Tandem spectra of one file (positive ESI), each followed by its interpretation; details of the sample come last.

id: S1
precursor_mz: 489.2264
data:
  70.066: 66  # C4H8N+
  84.044: 72  # C4H6NO+
  85.029: 320  # C4H5O2+
  86.096: 103  # C5H12N+
  119.085: 146  # C9H11+
  122.027: 165  # C3H8NO2S+
  129.103: 66  # C6H13N2O+
  130.050: 372  # C5H8NO3+
  136.076: 253  # C8H10NO+
  144.101: 142  # C7H14NO2+
  147.080: 320  # C10H11O+
  162.021: 131  # C5H8NO3S+
  164.037: 148  # C5H10NO3S+
  165.091: 104  # C10H13O2+
  200.141: 69
  215.139: 199  # C10H19N2O3+
  223.095: 86  # C12H15O4+
  244.165: 66
  249.116: 110  # C11H21O4S+
  267.122: 175  # C14H19O5+
  307.130: 78
  489.226: 999  # C22H37N2O8S+ (precursor)
Annotation: Tentative composition C22H37N2O8S+. Confidence 0.51. Observed at 3.0 min.

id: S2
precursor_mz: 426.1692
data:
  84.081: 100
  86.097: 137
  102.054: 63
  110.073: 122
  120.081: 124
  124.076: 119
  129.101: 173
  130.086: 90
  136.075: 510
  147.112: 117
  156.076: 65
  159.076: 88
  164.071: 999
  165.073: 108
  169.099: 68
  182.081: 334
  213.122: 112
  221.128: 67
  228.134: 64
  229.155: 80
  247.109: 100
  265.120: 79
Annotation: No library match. No confident formula. By mass alone: 159.076 C6H11N2O3+, 156.076 C6H10N3O2+, 136.075 C8H10NO+, 130.086 C6H12NO2+, 124.076 C7H10NO+, 86.097 C5H12N+, 84.081 C5H10N+. Possible markers: 136.075 (tyrosine immonium). Observed at 3.0 min.

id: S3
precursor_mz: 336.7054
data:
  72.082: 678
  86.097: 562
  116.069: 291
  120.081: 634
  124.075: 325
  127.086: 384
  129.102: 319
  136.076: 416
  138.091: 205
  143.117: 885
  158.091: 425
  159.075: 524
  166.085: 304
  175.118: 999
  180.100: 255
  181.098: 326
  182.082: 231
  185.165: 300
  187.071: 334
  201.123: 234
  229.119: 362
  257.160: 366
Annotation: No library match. No confident formula. By mass alone: 136.076 C8H10NO+, 129.102 C6H13N2O+, 127.086 C6H11N2O+, 124.075 C7H10NO+, 120.081 C8H10N+. Possible markers: 136.076 (tyrosine immonium), 120.081 (phenylalanine immonium). Observed at 3.1 min.

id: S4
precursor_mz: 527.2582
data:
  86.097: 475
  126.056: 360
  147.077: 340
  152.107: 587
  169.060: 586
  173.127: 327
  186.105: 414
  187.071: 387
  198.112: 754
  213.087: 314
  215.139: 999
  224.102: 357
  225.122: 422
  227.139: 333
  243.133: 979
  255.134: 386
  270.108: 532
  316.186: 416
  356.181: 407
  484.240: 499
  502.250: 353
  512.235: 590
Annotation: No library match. No confident formula. By mass alone: 169.060 C7H9N2O3+, 152.107 C9H14NO+, 147.077 C5H11N2O3+. Observed at 3.1 min.

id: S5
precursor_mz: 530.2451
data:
  86.096: 860  # C5H12N+
  126.055: 439  # C6H8NO2+
  130.050: 354  # C5H8NO3+
  147.077: 294  # C5H11N2O3+
  152.107: 712  # C9H14NO+
  169.061: 617  # C7H9N2O3+
  170.118: 299  # C9H16NO2+
  186.105: 723
  187.071: 365  # C7H11N2O4+
  198.111: 754  # C8H14N4O2+•
  215.139: 892  # C10H19N2O3+
  224.102: 294  # C10H14N3O3+
  225.123: 328  # C11H17N2O3+
  227.138: 419  # C11H19N2O3+
  243.133: 999  # C11H19N2O4+
  255.134: 311  # C12H19N2O4+
  270.108: 479  # C11H16N3O5+
  316.188: 417
  355.199: 372
  484.238: 418  # C21H34N5O8+ (loss of CH2O2)
  502.252: 309
  512.235: 543  # C22H34N5O9+ (loss of H2O)
Annotation: Tentative composition C22H36N5O10+. Confidence 0.79. Observed at 3.1 min.

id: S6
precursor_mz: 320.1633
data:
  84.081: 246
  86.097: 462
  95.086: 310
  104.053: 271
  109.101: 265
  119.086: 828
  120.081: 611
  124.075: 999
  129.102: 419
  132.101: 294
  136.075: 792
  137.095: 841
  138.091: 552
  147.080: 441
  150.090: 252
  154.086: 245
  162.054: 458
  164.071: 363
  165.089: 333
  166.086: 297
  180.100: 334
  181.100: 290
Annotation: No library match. No confident formula. By mass alone: 154.086 C8H12NO2+, 138.091 C8H12NO+, 137.095 C9H13O+, 129.102 C6H13N2O+, 124.075 C7H10NO+, 109.101 C8H13+, 95.086 C7H11+, 84.081 C5H10N+. Possible markers: 84.081 (lysine or pipecolate immonium). Observed at 3.1 min.

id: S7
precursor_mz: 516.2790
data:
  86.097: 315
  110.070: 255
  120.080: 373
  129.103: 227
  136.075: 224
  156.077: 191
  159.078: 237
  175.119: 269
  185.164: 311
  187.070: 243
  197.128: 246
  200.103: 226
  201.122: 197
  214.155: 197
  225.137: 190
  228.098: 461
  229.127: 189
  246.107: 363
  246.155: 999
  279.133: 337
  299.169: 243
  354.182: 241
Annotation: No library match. No confident formula. By mass alone: 136.075 C8H10NO+, 120.080 C8H10N+, 86.097 C5H12N+. Possible markers: 136.075 (tyrosine immonium), 120.080 (phenylalanine immonium), 86.097 (leucine or isoleucine immonium). Observed at 3.2 min.

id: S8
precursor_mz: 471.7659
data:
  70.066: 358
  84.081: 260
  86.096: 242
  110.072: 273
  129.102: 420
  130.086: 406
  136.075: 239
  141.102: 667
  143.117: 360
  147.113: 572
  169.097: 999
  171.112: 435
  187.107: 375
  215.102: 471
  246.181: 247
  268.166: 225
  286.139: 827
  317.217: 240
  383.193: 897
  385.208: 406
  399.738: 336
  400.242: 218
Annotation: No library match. No confident formula. By mass alone: 171.112 C8H15N2O2+, 169.097 C8H13N2O2+, 147.113 C6H15N2O2+, 143.117 C7H15N2O+, 141.102 C7H13N2O+, 130.086 C6H12NO2+, 129.102 C6H13N2O+, 86.096 C5H12N+, 84.081 C5H10N+. Possible markers: 84.081 (lysine or pipecolate immonium). Observed at 3.2 min.

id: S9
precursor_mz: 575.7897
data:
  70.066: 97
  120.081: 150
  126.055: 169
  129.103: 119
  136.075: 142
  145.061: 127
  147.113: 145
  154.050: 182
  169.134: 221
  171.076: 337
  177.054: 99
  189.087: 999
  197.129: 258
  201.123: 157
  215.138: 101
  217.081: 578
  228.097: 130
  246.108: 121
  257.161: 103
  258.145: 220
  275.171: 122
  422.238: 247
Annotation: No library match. No confident formula. By mass alone: 171.076 C7H11N2O3+, 169.134 C9H17N2O+, 154.050 C7H8NO3+, 147.113 C6H15N2O2+, 136.075 C8H10NO+, 126.055 C6H8NO2+, 70.066 C4H8N+. Observed at 3.2 min.

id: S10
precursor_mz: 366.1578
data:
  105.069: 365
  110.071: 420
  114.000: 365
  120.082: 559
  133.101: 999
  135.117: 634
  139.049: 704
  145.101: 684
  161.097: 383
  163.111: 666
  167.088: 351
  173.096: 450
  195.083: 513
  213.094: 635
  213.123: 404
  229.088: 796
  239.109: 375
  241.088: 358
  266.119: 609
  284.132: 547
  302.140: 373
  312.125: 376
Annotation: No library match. No confident formula. Mass differences fit 3 H2O to 312.125, CH2O2 + H2O to 302.140. By mass alone: 145.101 C11H13+, 135.117 C10H15+, 133.101 C10H13+, 110.071 C5H8N3+, 105.069 C8H9+. Possible markers: 110.071 (histidine immonium). Observed at 3.3 min.

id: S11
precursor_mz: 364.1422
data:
  109.029: 181  # C6H5O2+
  122.027: 203  # C3H8NO2S+
  125.096: 115  # C8H13O+
  132.011: 122  # C4H6NO2S+
  133.101: 325  # C10H13+
  145.101: 91  # C11H13+
  151.111: 138  # C10H15O+
  156.010: 125  # C6H6NO2S+
  161.095: 224  # C11H13O+
  171.081: 118  # C12H11O+
  171.112: 111
  174.021: 96  # C6H8NO3S+
  184.005: 104  # C7H6NO3S+
  189.091: 210  # C12H13O2+
  202.017: 231  # C7H8NO4S+
  207.102: 302
  225.111: 210  # C12H17O4+
  229.089: 999  # C11H17O3S+
  230.093: 130
  254.126: 113
  282.118: 181
  300.131: 110
Annotation: Ion C15H26NO7S+, likely [M+H]+ of C15H25NO7S; structure open. Confidence 0.88. Observed at 3.3 min.
Ranked candidates for C15H25NO7S [M+H]+: NC(CSC(CC(=O)CCCCCCCC(=O)O)C(=O)O)C(=O)O (in silico) (0.12); NC(CSC(CC(=O)O)C(=O)CCCCCCCC(=O)O)C(=O)O (in silico) (0.03); other (0.85)

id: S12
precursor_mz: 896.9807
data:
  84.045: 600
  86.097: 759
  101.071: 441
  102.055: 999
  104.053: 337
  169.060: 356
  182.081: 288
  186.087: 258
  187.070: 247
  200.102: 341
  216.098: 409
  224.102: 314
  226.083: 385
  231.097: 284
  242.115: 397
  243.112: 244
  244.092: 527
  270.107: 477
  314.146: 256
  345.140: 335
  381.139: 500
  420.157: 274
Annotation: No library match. No confident formula. By mass alone: 169.060 C7H9N2O3+, 102.055 C4H8NO2+, 86.097 C5H12N+, 84.045 C4H6NO+. Possible markers: 86.097 (leucine or isoleucine immonium), 84.045 (glutamate or glutamine fragment). Observed at 3.4 min.

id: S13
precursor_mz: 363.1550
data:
  72.083: 33
  86.097: 59  # C5H12N+
  120.081: 80  # C8H10N+
  122.097: 44  # C8H12N+
  124.076: 65  # C7H10NO+
  129.104: 28
  134.060: 63  # C8H8NO+
  136.076: 79  # C8H10NO+
  148.077: 52
  152.070: 999  # C8H10NO2+
  153.074: 76
  158.097: 33
  166.086: 210  # C9H12NO2+
  168.066: 60  # C8H10NO3+
  171.149: 43
  194.081: 722  # C10H12NO3+
  195.085: 86
  201.124: 63
  203.121: 31
  275.138: 57  # C15H19N2O3+ (loss of C3H4O3)
  285.125: 33
  303.133: 68  # C16H19N2O4+ (loss of C2H4O2)
Annotation: Ion C18H23N2O6+, likely [M+H]+ of C18H22N2O6; structure open. Confidence 0.75. Observed at 3.4 min.

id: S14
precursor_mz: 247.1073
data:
  84.081: 109  # C5H10N+
  103.054: 72  # C8H7+
  112.112: 95
  113.069: 70
  115.054: 71  # C9H7+
  118.065: 287  # C8H8N+
  130.064: 400  # C9H8N+
  131.049: 80  # C9H7O+
  132.081: 491  # C9H10N+
  142.065: 234  # C10H8N+
  143.072: 82
  144.081: 248  # C10H10N+
  146.060: 773  # C9H8NO+
  147.059: 65
  155.117: 306
  159.091: 999  # C10H11N2+ (loss of C3H4O3)
  160.094: 80
  170.060: 386  # C11H8NO+ (loss of C2H7NO2)
  188.070: 489  # C11H10NO2+ (loss of C2H5NO)
  210.066: 87
  225.090: 447
  226.093: 105
Annotation: Tentatively Indolelactic acid, O=C(O)C(O)Cc1c[nH]c2ccccc12 (C11H11NO3, [M+CH3CN+H]+). This ion alone may not settle the call. Confidence 0.52. Observed at 3.4 min.

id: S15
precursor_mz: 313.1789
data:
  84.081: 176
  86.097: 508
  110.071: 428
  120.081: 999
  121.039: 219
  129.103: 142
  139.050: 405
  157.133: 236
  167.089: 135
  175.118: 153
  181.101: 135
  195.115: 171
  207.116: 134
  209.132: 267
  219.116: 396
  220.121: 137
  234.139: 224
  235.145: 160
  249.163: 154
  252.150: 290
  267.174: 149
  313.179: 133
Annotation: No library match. No confident formula. Mass differences fit CH2O2 to 267.174, CH2O2 + H2O to 249.163. By mass alone: 157.133 C8H17N2O+, 120.081 C8H10N+, 110.071 C5H8N3+, 86.097 C5H12N+, 84.081 C5H10N+. Possible markers: 120.081 (phenylalanine immonium), 110.071 (histidine immonium), 86.097 (leucine or isoleucine immonium). Observed at 3.4 min.

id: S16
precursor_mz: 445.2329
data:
  72.082: 65
  86.096: 105  # C5H12N+
  110.072: 101
  120.080: 194  # C8H10N+
  129.102: 65  # C6H13N2O+
  136.075: 77  # C8H10NO+
  137.060: 702  # C8H9O2+
  138.063: 82
  143.116: 54
  155.082: 51  # C7H11N2O2+
  171.115: 50
  173.092: 80  # C7H13N2O3+
  177.101: 49  # C10H13N2O+
  179.070: 124  # C10H11O3+
  180.102: 48  # C10H14NO2+
  186.126: 50
  187.143: 81  # C9H19N2O2+
  243.147: 52
  250.144: 999  # C14H20NO3+
  251.146: 125
  267.169: 499  # C14H23N2O3+
  268.174: 85
Annotation: Tentatively JBIR-94, COc1cc(CCC(=O)NCCCCNC(=O)CCc2ccc(O)c(OC)c2)ccc1O (C24H32N2O6, [M+H]+). Class: Phenols. Confidence 0.61. Observed at 3.4 min.
Ranked candidates for C24H32N2O6 [M+H]+: JBIR-94, COc1cc(CCC(=O)NCCCCNC(=O)CCc2ccc(O)c(OC)c2)ccc1O (0.61); other (0.39)

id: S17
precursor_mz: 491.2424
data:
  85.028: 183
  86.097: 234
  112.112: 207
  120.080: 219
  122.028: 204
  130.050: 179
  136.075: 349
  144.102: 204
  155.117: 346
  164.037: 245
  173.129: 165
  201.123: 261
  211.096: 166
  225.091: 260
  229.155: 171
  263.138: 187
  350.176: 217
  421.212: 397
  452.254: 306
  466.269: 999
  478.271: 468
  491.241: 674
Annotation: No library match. No confident formula. By mass alone: 155.117 C8H15N2O+, 144.102 C7H14NO2+, 136.075 C8H10NO+, 130.050 C5H8NO3+, 120.080 C8H10N+, 112.112 C7H14N+, 86.097 C5H12N+, 85.028 C4H5O2+. Possible markers: 136.075 (tyrosine immonium), 120.080 (phenylalanine immonium), 86.097 (leucine or isoleucine immonium). Observed at 3.5 min.

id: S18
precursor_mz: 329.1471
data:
  70.066: 123  # C4H8N+
  84.082: 100
  86.096: 171  # C5H12N+
  105.071: 138
  107.085: 122  # C8H11+
  110.071: 218
  116.067: 117
  120.081: 259  # C8H10N+
  132.045: 200  # C8H6NO+
  133.101: 118  # C10H13+
  136.076: 155  # C8H10NO+
  137.061: 112
  147.080: 106  # C10H11O+
  147.113: 127  # C6H15N2O2+
  155.083: 140
  157.100: 157  # C12H13+
  159.088: 101  # C8H12N2Na+
  173.095: 138  # C12H13O+
  175.118: 178
  191.053: 298
  191.106: 134  # C12H15O2+
  329.147: 999  # C16H22N2NaO4+ (precursor)
Annotation: Ion formula C16H22N2NaO4+; adduct and structure open. This ion alone may not settle the call. Confidence 0.92. Observed at 3.5 min.

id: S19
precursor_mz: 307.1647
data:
  110.071: 21
  120.082: 29
  122.060: 68  # C7H8NO+
  123.069: 21
  124.075: 70  # C7H10NO+
  126.091: 41  # C7H12NO+
  136.075: 764  # C8H10NO+
  137.079: 71
  138.091: 620  # C8H12NO+
  139.093: 31
  152.070: 105  # C8H10NO2+
  164.070: 999  # C9H10NO2+
  165.072: 69
  166.086: 21
  177.069: 21
  182.080: 37
  288.134: 93
  289.140: 24
Annotation: Ion formula C16H23N2O4+; adduct and structure open. A better scan would help confirm this. Confidence 0.96. Observed at 3.5 min.

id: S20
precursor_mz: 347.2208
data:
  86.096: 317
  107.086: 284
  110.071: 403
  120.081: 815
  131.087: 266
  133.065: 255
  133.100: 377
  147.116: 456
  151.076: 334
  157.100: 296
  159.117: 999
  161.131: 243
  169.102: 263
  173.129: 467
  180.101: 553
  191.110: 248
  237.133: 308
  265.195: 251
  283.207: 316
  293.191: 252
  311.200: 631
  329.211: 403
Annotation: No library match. No confident formula. Mass differences fit 2 H2O to 311.200. By mass alone: 159.117 C12H15+, 151.076 C9H11O2+, 147.116 C11H15+, 120.081 C8H10N+, 110.071 C5H8N3+, 86.096 C5H12N+. Possible markers: 120.081 (phenylalanine immonium), 110.071 (histidine immonium), 86.096 (leucine or isoleucine immonium). Observed at 3.5 min.

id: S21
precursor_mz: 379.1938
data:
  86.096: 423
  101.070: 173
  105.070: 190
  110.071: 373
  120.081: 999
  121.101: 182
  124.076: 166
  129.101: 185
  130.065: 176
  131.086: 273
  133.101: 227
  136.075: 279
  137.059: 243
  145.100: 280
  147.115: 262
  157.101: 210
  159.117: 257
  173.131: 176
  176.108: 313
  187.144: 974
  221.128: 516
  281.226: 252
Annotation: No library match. No confident formula. By mass alone: 157.101 C12H13+, 145.100 C11H13+, 136.075 C8H10NO+, 133.101 C10H13+, 131.086 C10H11+, 130.065 C9H8N+, 121.101 C9H13+, 120.081 C8H10N+, 110.071 C5H8N3+, 101.070 C4H9N2O+, 86.096 C5H12N+. Possible markers: 136.075 (tyrosine immonium), 130.065 (indole methylene), 120.081 (phenylalanine immonium). Observed at 3.6 min.

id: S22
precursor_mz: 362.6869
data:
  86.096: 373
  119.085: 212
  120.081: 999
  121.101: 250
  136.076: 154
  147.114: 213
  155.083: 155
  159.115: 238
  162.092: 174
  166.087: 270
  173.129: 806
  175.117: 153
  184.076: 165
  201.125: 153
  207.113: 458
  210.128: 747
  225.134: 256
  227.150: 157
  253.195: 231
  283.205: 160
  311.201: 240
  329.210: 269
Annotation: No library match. No confident formula. By mass alone: 121.101 C9H13+, 120.081 C8H10N+, 119.085 C9H11+, 86.096 C5H12N+. Possible markers: 120.081 (phenylalanine immonium), 86.096 (leucine or isoleucine immonium). Observed at 3.6 min.

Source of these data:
Organism or sample type: Mus musculus
Mass spectrometer: maXis
Preparation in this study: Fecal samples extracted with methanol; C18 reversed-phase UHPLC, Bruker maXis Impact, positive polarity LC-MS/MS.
Extract: methanol
Method: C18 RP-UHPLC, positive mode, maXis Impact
Material: feces
Study: SEED Mouse Fecal
Keywords: mouse, fecal, SEED
MassIVE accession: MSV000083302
